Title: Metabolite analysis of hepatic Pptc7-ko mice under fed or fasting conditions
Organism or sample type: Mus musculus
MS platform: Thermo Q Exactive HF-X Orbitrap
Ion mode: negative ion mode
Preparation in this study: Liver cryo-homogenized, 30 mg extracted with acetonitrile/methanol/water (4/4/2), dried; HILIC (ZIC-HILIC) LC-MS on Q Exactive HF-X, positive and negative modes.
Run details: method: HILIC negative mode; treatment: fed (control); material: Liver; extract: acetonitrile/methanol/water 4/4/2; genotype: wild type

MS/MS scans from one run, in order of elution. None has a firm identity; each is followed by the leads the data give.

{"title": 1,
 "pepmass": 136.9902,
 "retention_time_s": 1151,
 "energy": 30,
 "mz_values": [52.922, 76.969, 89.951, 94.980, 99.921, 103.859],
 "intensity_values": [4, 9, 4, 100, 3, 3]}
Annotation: Likely inorganic or metal-containing ion. This scan alone may not settle the call.

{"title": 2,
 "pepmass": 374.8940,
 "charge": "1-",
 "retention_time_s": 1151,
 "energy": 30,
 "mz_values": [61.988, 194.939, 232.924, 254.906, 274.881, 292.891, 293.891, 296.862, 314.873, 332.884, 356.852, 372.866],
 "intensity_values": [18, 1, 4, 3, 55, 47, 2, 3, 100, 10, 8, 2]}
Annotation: Likely inorganic or metal-containing ion.

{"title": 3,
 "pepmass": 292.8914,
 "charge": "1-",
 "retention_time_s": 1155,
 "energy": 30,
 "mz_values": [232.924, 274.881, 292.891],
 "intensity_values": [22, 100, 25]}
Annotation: Likely inorganic or metal-containing ion. This scan alone may not settle the call.

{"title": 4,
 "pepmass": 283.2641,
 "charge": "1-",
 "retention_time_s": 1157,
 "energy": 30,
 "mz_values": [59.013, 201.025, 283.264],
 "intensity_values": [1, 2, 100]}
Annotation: Composition C18H35O2-; not identified further.

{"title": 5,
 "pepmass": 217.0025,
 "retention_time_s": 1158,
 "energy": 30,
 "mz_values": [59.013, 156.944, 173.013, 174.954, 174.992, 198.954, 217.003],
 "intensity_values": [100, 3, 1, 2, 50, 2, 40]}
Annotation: Neutral losses: C2H2O to 174.992. Formula candidates: C4H11O6P2- (score 0.44, explains 81%).

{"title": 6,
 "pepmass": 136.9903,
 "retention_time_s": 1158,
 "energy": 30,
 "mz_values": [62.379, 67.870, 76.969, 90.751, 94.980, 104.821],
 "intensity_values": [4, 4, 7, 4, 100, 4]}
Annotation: Likely inorganic or metal-containing ion. This scan alone may not settle the call.

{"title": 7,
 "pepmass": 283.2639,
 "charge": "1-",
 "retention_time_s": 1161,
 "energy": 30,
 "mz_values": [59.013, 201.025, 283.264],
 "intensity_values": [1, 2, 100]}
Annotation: Composition C18H35O2-; not identified further.

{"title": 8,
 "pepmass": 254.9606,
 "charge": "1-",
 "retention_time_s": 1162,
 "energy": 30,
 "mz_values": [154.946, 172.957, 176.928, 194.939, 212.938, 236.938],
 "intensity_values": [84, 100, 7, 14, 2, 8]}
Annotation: Likely inorganic or metal-containing ion. The spectrum may be mixed.

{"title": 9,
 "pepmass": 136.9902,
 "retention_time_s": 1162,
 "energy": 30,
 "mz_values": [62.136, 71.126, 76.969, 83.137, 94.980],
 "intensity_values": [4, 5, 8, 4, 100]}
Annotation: Likely inorganic or metal-containing ion. This scan alone may not settle the call.

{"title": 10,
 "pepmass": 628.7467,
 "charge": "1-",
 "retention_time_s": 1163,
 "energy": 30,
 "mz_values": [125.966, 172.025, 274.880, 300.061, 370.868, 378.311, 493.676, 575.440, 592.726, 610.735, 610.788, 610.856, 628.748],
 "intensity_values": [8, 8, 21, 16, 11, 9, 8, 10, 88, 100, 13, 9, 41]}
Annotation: Likely inorganic or metal-containing ion.

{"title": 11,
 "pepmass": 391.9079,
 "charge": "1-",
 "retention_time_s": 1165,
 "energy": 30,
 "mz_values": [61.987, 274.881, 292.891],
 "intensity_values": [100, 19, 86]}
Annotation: Likely inorganic or metal-containing ion.

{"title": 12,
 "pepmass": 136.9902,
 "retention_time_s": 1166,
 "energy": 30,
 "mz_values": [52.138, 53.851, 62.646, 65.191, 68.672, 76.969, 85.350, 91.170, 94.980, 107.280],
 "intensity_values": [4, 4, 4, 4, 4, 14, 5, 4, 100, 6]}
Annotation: Likely inorganic or metal-containing ion. This scan alone may not settle the call.

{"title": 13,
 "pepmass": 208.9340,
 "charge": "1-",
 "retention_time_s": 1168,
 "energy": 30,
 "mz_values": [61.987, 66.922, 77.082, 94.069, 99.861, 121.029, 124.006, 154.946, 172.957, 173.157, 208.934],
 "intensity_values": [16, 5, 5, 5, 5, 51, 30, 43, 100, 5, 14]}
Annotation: Likely metal adduct ion.

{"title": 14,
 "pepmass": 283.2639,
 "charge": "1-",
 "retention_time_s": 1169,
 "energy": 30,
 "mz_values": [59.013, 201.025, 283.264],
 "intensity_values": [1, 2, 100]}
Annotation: Composition C18H35O2-; not identified further.

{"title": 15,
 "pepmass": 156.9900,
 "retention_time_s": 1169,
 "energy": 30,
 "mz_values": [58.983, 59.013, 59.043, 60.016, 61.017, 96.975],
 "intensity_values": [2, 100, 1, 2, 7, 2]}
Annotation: Neutral losses: H3PO4 to 59.013. The spectrum may be mixed.
